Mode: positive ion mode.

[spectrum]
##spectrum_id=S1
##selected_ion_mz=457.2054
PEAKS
    279.1576 33
    281.1742 999 "C14H26NaO4+"
    282.1772 186
    283.1792 29
    299.1703 28
    301.1617 21
    457.2056 139 "precursor"
Assignment: C20H34NaO10+; most likely C20H34O10 as [M+Na]+. No structure assigned. This ion alone may not settle the call. (p = 0.75). It comes off at 241 s.

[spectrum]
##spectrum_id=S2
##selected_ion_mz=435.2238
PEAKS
    95.0876 78
    107.0851 95
    113.0975 390 "C7H13O+"
    121.1009 120
    135.0813 105 "C9H11O+"
    139.1129 448 "C9H15O+"
    141.0199 484 "C6H5O4+"
    149.0977 77 "C10H13O+"
    153.0936 118
    163.1513 134
    177.1664 123 "C13H21+"
    181.0875 131 "C10H13O3+"
    187.1499 156 "C14H19+"
    195.1761 124 "C13H23O+"
    205.1615 474 "C14H21O+"
    221.1544 85 "C14H21O2+"
    223.1719 999 "C14H23O2+"
    224.1753 191
    241.1825 117 "C14H25O3+"
    296.1310 105
    432.3150 152
    433.3130 83
Assignment: Tentative composition C20H35O10+. (p = 0.50). It comes off at 241 s.

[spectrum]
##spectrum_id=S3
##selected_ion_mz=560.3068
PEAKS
    141.0191 143 "C6H5O4+"
    159.0302 151 "C6H7O5+"
    199.0247 129 "C8H7O6+"
    253.1960 195 "C19H25+"
    255.2121 99 "C19H27+"
    269.1930 101 "C19H25O+"
    271.2077 149 "C19H27O+"
    283.2085 191 "C20H27O+"
    295.2081 370 "C21H27O+"
    296.2097 121
    301.2186 313 "C20H29O2+"
    311.2019 170
    313.2179 552
    314.2226 113
    329.2131 745
    330.2173 170
    331.2294 375 "C21H31O3+"
    332.2321 106
    347.2236 999 "C21H31O4+"
    348.2271 178
    365.2340 171 "C21H33O5+"
    387.2162 542
Assignment: Tentative composition C27H46NO11+. (p = 0.52). It comes off at 243 s.
Possible structures for C27H42O11 [M+NH4]+ (probability): Cortolone-3-glucuronide, CC12CC(OC3OC(C(=O)O)C(O)C(O)C3O)CCC1CCC1C2C(=O)CC2(C)C1CCC2(O)C(O)CO 23%; CC12CCC(O)CC1CCC1C2C(O)CC2(C)C1CCC2(O)C(=O)COC1OC(C(=O)O)C(O)C(O)C1O 6%; CC12CCC(OC3OC(C(=O)O)C(O)C(O)C3O)CC1CCC1C2C(=O)CC2(C)C1CCC2(O)C(O)CO 3%; not listed 68%

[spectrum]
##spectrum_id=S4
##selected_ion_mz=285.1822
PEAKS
    81.0706 45 "C6H9+"
    83.0608 97 "C4H7N2+"
    84.0451 379 "C4H6NO+"
    93.0715 56 "C7H9+"
    95.0855 66 "C7H11+"
    101.0706 42 "C4H9N2O+"
    102.0553 39
    121.1018 48 "C9H13+"
    128.0641 48
    129.0690 132
    130.0510 999 "C5H8NO3+"
    131.0548 58
    131.0880 77
    139.1136 215 "C9H15O+"
    143.0884 58
    145.1022 115 "C11H13+"
    147.0794 209
    147.1185 50 "C11H15+"
    156.1383 46
    159.1199 46
    161.0959 41
    213.0775 44
Assignment: C14H25N2O4+; most likely C14H24N2O4 as [M+H]+. No structure assigned. Likely class: Carboxylic acids and derivatives. (p = 0.74). It comes off at 244 s.

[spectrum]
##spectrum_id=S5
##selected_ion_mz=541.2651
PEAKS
    141.0191 87 "C6H5O4+"
    147.1173 54 "C11H15+"
    149.1340 126 "C11H17+"
    225.1674 88
    243.1750 87 "C17H23O+"
    253.1967 72 "C19H25+"
    269.1928 150 "C19H25O+"
    271.2085 102 "C19H27O+"
    281.1908 58 "C20H25O+"
    283.2064 57 "C20H27O+"
    287.2012 62 "C19H27O2+"
    293.1921 93 "C21H25O+"
    299.2014 144 "C20H27O2+"
    311.2023 235 "C21H27O2+"
    312.2044 59
    317.2148 69 "C20H29O3+"
    329.2128 980 "C21H29O3+"
    330.2172 268
    333.2424 50
    347.2231 999 "C21H31O4+"
    348.2263 217
    365.2325 106 "C21H33O5+"
Assignment: Tentatively CC12CCC(OC3OC(C(=O)O)C(O)C(O)C3O)CC1CCC1C2C(=O)CC2(C)C1CCC2(O)C(=O)CO or a related isomer (C27H40O11, [M+H]+). Likely class: Steroids and steroid derivatives. (p = 0.52). It comes off at 245 s.
Possible structures for C27H40O11 [M+H]+ (probability): CC12CCC(OC3OC(C(=O)O)C(O)C(O)C3O)CC1CCC1C2C(=O)CC2(C)C1CCC2(O)C(=O)CO 33%; CC12CCC(O)CC1CCC1C2C(=O)CC2(C)C1CCC2(O)C(=O)COC1OC(C(=O)O)C(O)C(O)C1O 23%; not listed 44%

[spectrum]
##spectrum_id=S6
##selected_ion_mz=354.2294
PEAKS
    81.0701 77 "C6H9+"
    85.0291 82 "C4H5O2+"
    93.0705 61 "C7H9+"
    105.0705 115 "C8H9+"
    107.0853 66 "C8H11+"
    112.0761 68 "C6H10NO+"
    123.0447 142 "C7H7O2+"
    133.0682 80
    133.1030 131 "C10H13+"
    147.0439 95
    151.1029 93
    152.1082 122 "C9H14NO+"
    161.0619 190 "C10H9O2+"
    171.0458 68 "C11H7O2+"
    189.0566 999 "C11H9O3+"
    190.0615 71
    193.1246 126 "C12H17O2+"
    213.0756 71
    274.1450 717 "C16H20NO3+ (loss of C3H12O2)"
    275.1489 95
    352.2177 62
    354.2301 180 "precursor"
Assignment: C19H32NO5+; most likely C19H31NO5 as [M+H]+. No structure assigned. (p = 0.76). It comes off at 245 s.
Possible structures for C19H31NO5 [M+H]+ (probability): CCC=CCC1C(=O)CCC1CC(=O)OC(CC(=O)[O-])C[N+](C)(C)C (in silico) 19%; not listed 81%

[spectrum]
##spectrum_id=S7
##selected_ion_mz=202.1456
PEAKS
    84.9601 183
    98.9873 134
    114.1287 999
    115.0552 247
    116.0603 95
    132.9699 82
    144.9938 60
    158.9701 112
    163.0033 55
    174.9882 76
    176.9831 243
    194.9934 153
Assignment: Likely N-Acetylaminooctanoic acid, CCCCCCC(NC(C)=O)C(=O)O (C10H19NO3, [M+H]+). Much of the strong signal is not assigned to this ion. It comes off at 248 s.

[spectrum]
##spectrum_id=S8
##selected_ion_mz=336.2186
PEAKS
    85.0290 999 "C4H5O2+"
    86.0334 42
    91.0548 59 "C7H7+"
    93.0718 33
    105.0707 238 "C8H9+"
    107.0870 33
    109.0658 46 "C7H9O+"
    119.0867 115 "C9H11+"
    133.0666 92 "C9H9O+"
    133.1027 143 "C10H13+"
    144.1037 152 "C7H14NO2+"
    145.1047 41
    147.1181 387 "C11H15+"
    148.1214 34
    157.0507 126 "C7H9O4+"
    157.1032 30
    175.1131 130 "C12H15O+"
    193.0513 32
    250.9410 50
    258.9665 34
    277.1454 131 "C16H21O4+ (loss of C3H9N)"
    336.2191 355 "precursor"
Assignment: Tentatively the lipid CAR 12:4 (C19H29NO4, [M+H]+). (p = 0.62). It comes off at 255 s.

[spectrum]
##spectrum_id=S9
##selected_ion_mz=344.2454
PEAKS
    67.0538 84 "C5H7+"
    81.0698 373 "C6H9+"
    85.0295 109 "C4H5O2+"
    93.0716 46 "C7H9+"
    95.0863 53 "C7H11+"
    98.9786 54
    105.0370 67
    107.0855 53 "C8H11+"
    123.1181 999 "C9H15+"
    124.1213 149
    141.1281 538 "C9H17O+"
    144.1027 139 "C7H14NO2+"
    147.1142 49
    155.0912 46
    164.0854 46
    237.1004 48
    279.1059 56
    285.1142 54
    344.2448 619 "precursor"
Assignment: C18H34NO5+; most likely C18H33NO5 as [M+H]+. No structure assigned. (p = 0.84). It comes off at 258 s.

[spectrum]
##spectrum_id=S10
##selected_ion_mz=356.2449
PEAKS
    67.0542 29
    69.0706 38
    71.0505 28
    79.0551 73 "C6H7+"
    81.0712 69 "C6H9+"
    85.0287 95 "C4H5O2+"
    91.0547 28
    93.0705 212 "C7H9+"
    95.0864 63 "C7H11+"
    97.0657 136 "C6H9O+"
    107.0868 289 "C8H11+"
    108.0898 30
    109.1024 166 "C8H13+"
    111.0814 35
    135.1181 999 "C10H15+"
    136.1214 91
    144.1033 230 "C7H14NO2+"
    145.0504 34
    153.1294 273 "C10H17O+"
    213.0781 46 "C10H13O5+"
    297.1722 48 "C16H25O5+ (loss of C3H9N)"
    356.2451 902 "precursor"
Assignment: C19H34NO5+; most likely C19H33NO5 as [M+H]+. No structure assigned. (p = 0.71). It comes off at 259 s.

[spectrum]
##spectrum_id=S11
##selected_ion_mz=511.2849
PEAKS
    85.0294 274 "C4H5O2+"
    91.0546 55 "C7H7+"
    117.0701 42 "C9H9+"
    119.0879 45
    130.0875 237 "C6H12NO2+"
    131.0874 91 "C10H11+"
    135.1186 41 "C10H15+"
    144.1027 204 "C7H14NO2+"
    145.1028 72 "C11H13+"
    148.0976 48 "C6H14NO3+"
    183.0670 58 "C9H11O4+"
    187.1483 64 "C14H19+"
    193.0512 47 "C10H9O4+"
    201.1670 57
    243.1502 43 "C15H19N2O+"
    274.1146 88 "C12H20NO4S+"
    331.1909 160
    332.1972 74
    338.1738 42 "C18H26O6+•"
    376.2491 43 "C22H34NO4+"
    424.2541 43
    511.2846 999 "precursor"
Assignment: Tentative composition C26H43N2O6S+. (p = 0.52). It comes off at 261 s.

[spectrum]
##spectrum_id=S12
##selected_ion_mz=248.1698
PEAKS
    61.0114 70 "C2H5S+"
    69.0700 209 "C5H9+"
    73.0289 43 "C3H5O2+"
    79.0548 94 "C6H7+"
    81.0710 112 "C6H9+"
    83.0864 171 "C6H11+"
    87.0267 34
    91.0558 67 "C7H7+"
    93.0703 278 "C7H9+"
    95.0868 161 "C7H11+"
    97.0652 331 "C6H9O+"
    107.0861 336 "C8H11+"
    109.1018 204 "C8H13+"
    111.0812 149 "C7H11O+"
    111.1176 137 "C8H15+"
    135.1181 999 "C10H15+"
    136.1218 70
    143.0887 62
    153.1296 619 "C10H17O+ (loss of C2H9NOS)"
    154.1322 50
    171.1397 93 "C10H19O2+ (loss of C2H7NS)"
    231.1443 95 "C12H23O2S+ (loss of NH3)"
Assignment: Composition C12H26NO2S+; not identified further. A better scan would help confirm this. (p = 0.96). It comes off at 262 s.

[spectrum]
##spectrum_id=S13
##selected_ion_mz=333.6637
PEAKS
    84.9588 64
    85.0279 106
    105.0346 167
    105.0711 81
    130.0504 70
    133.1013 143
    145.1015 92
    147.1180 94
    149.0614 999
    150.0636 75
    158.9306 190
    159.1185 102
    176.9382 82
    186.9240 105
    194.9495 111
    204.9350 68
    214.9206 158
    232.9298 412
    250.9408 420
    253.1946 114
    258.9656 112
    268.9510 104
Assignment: Low-mass fragments fit 130.0504 C5H8NO3+, 105.0711 C8H9+. No formula scored well. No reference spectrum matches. It comes off at 267 s.

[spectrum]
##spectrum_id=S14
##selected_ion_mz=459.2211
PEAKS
    93.0722 70
    121.0659 42 "C8H9O+"
    121.1007 82
    123.0785 41 "C6H12NaO+"
    161.1370 53
    163.1490 61 "C12H19+"
    186.9917 80
    203.1453 42 "C14H19O+"
    207.1018 160
    231.1397 85 "C15H19O2+"
    233.0006 45
    249.1137 99 "C14H17O4+"
    249.1525 44
    281.1757 47
    283.1384 62
    283.1906 999 "C14H28NaO4+"
    284.1949 253
    299.1570 58
    343.1461 45
    378.8647 40
    389.1434 43 "C15H26NaO10+ (loss of C5H10)"
    459.2166 128
Assignment: Tentative composition C20H36NaO10+. A better scan would help confirm this. (p = 0.71). It comes off at 270 s.

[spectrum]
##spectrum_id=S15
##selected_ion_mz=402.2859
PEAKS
    67.0561 40
    81.0709 148 "C6H9+"
    85.0302 118 "C4H5O2+"
    85.1004 42
    95.0855 174 "C7H11+"
    97.0674 49
    107.0857 89 "C8H11+"
    121.1013 108 "C9H13+"
    135.1181 64 "C10H15+"
    137.1337 240 "C10H17+"
    144.1036 107 "C7H14NO2+"
    145.0494 37
    153.0942 48
    155.1444 347 "C10H19O+"
    163.1500 296 "C12H19+"
    181.1604 145 "C12H21O+"
    199.1696 52 "C12H23O2+"
    214.9217 42
    232.9265 49
    241.1785 51
    325.2069 66
    402.2871 999 "precursor"
Assignment: C21H40NO6+; most likely C21H39NO6 as [M+H]+. No structure assigned. (p = 0.88). It comes off at 272 s.

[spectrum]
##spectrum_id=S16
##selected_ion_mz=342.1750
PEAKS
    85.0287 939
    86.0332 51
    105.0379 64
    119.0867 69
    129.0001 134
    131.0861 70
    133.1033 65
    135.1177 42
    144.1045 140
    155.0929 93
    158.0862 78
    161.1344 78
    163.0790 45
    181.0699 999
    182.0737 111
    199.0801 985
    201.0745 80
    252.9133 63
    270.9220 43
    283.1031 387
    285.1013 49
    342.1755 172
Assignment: Low-mass fragments fit 161.1344 C12H17+, 133.1033 C10H13+, 131.0861 C10H11+, 119.0867 C9H11+, 85.0287 C4H5O2+. Candidate ion formulas, none certain: C17H28NO4S+ (score 0.32, explains 68%). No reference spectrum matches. It comes off at 275 s.

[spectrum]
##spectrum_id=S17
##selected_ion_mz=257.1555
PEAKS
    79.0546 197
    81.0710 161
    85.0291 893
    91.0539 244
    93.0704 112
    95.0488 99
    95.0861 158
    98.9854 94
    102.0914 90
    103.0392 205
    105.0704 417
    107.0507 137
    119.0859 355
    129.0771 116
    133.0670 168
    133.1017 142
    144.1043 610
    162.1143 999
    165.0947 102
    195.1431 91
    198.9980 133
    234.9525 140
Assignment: Low-mass fragments fit 107.0507 C7H7O+, 105.0704 C8H9+, 95.0861 C7H11+, 93.0704 C7H9+, 85.0291 C4H5O2+, 81.0710 C6H9+, 79.0546 C6H7+. No formula scored well. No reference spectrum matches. It comes off at 276 s.

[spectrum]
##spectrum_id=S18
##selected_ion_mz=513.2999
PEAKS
    85.0293 253 "C4H5O2+"
    119.0864 59 "C9H11+"
    130.0880 181 "C6H12NO2+"
    133.1026 66 "C10H13+"
    141.0192 33 "C6H5O4+"
    144.1031 201 "C7H14NO2+"
    165.0929 80 "C10H13O2+"
    167.0718 44 "C9H11O3+"
    183.0672 52 "C9H11O4+"
    189.1639 71 "C14H21+"
    203.1808 62 "C15H23+"
    231.1766 40 "C16H23O+"
    243.1477 54
    274.1119 59 "C12H20NO4S+"
    281.2282 59 "C21H29+"
    299.2390 62 "C21H31O+"
    333.2074 223 "C20H29O4+"
    334.2115 65
    378.2648 63 "C22H36NO4+"
    394.2951 34 "C24H42O2S+•"
    452.2809 34
    513.2995 999 "precursor"
Assignment: Tentative composition C26H45N2O6S+. (p = 0.56). It comes off at 276 s.
Possible structures for C26H44N2O6S [M+H]+ (probability): CCCCCCCC=CC=CC=CC(CC(=O)OC(CC(=O)[O-])C[N+](C)(C)C)SCC(N)C(=O)O (in silico) 15%; not listed 85%

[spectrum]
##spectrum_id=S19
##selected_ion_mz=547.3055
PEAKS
    107.0851 25
    135.1199 23
    147.1191 24
    149.1339 33
    158.0825 50 "C7H12NO3+"
    161.1350 48 "C12H17+"
    175.1492 62 "C13H19+"
    201.1665 91 "C15H21+"
    215.1799 25
    238.1462 43 "C13H20NO3+"
    252.1600 33
    264.1608 22
    321.2595 62
    332.2242 30
    339.2706 207 "C24H35O+"
    340.2774 49
    414.3014 999
    415.3044 312
    416.3058 48
    432.3083 40
    454.2962 107
    545.3417 27
Assignment: Tentatively CC(CCC(=O)NCC(=O)O)C1CCC2C3C(O)CC4CC(OS(=O)(=O)O)CCC4(C)C3CCC12C or a related isomer (C26H43NO8S, [M+NH4]+). (p = 0.51). It comes off at 279 s.
Possible structures for C26H43NO8S [M+NH4]+ (probability): CC(CCC(=O)NCC(=O)O)C1CCC2C3C(O)CC4CC(OS(=O)(=O)O)CCC4(C)C3CCC12C 14%; glycochenodeoxycholic acid 7-sulfate, CC(CCC(=O)NCC(=O)O)C1CCC2C3C(OS(=O)(=O)O)CC4CC(O)CCC4(C)C3CCC12C 6%; not listed 80%

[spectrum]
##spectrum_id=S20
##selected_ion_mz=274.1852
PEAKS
    79.0546 200 "C6H7+"
    81.0704 443 "C6H9+"
    85.0110 154 "C4H5S+"
    85.0650 143 "C5H9O+"
    91.0557 128 "C7H7+"
    93.0702 173 "C7H9+"
    95.0859 762 "C7H11+"
    105.0710 213 "C8H9+"
    109.0666 138 "C7H9O+"
    109.1026 244 "C8H13+"
    119.0863 319 "C9H11+"
    127.0229 204 "C6H7OS+"
    133.1037 299
    135.1181 367 "C10H15+"
    137.0967 146 "C9H13O+"
    137.1345 451 "C10H17+"
    158.9287 177
    161.1342 569 "C12H17+"
    169.1061 999 "C10H17S+"
    176.9396 159
    229.1290 247 "C12H21O2S+ (loss of C2H7N)"
    234.9532 233
Assignment: Tentative composition C14H28NO2S+. (p = 0.76). It comes off at 282 s.

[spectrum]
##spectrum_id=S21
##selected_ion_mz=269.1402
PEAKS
    98.9764 31
    135.0444 103 "C8H7O2+"
    139.0403 133 "C7H7O3+"
    148.9846 24
    153.0558 190 "C8H9O3+"
    209.1193 999 "C12H17O3+ (loss of C2H4O2)"
    210.1204 81
Assignment: Tentatively CCCCCc1oc(CCC(=O)O)c(C(=O)O)c1C (C14H20O5, [M+H]+). (p = 0.62). It comes off at 284 s.
Possible structures for C14H20O5 [M+H]+ (probability): CCCCCc1oc(CCC(=O)O)c(C(=O)O)c1C 62%; not listed 38%

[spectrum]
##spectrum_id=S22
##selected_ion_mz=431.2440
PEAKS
    105.0699 69 "C8H9+"
    107.0870 92 "C8H11+"
    121.1015 80 "C9H13+"
    131.0877 55 "C10H11+"
    133.1022 85 "C10H13+"
    135.1184 90 "C10H15+"
    145.1018 143 "C11H13+"
    147.1187 328 "C11H15+"
    149.1333 60 "C11H17+"
    159.1196 176
    161.1343 392 "C12H17+"
    173.1333 148 "C13H17+"
    175.1497 58 "C13H19+"
    185.1334 50 "C14H17+"
    187.1515 59
    199.1502 72 "C15H19+"
    227.1810 50 "C17H23+"
    255.2131 999 "C19H27+"
    256.2164 179
    339.2718 107
    414.3026 78
    431.2443 187 "precursor"
Assignment: Likely Androsterone glucuronide, CC12CCC3C(CCC4CC(OC5OC(C(=O)O)C(O)C(O)C5O)CCC43C)C1CCC2=O or a close isomer (C25H38O8, [M+H-2H2O]+). Likely class: Steroids and steroid derivatives. (p = 0.81). It comes off at 287 s.
Possible structures for C25H38O8 [M+H-2H2O]+ (probability): Androsterone glucuronide, CC12CCC3C(CCC4CC(OC5OC(C(=O)O)C(O)C(O)C5O)CCC43C)C1CCC2=O 81%; 5alpha-dihydrotestosterone 17-O-(beta-glucuronate), CC12CCC(=O)CC1CCC1C2CCC2(C)C(OC3OC(C(=O)O)C(O)C(O)C3O)CCC12 6%; not listed 13%

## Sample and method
Organism: Homo sapiens
Instrument: impact
Material: Urine
Clinical group: type 1 diabetes
Method: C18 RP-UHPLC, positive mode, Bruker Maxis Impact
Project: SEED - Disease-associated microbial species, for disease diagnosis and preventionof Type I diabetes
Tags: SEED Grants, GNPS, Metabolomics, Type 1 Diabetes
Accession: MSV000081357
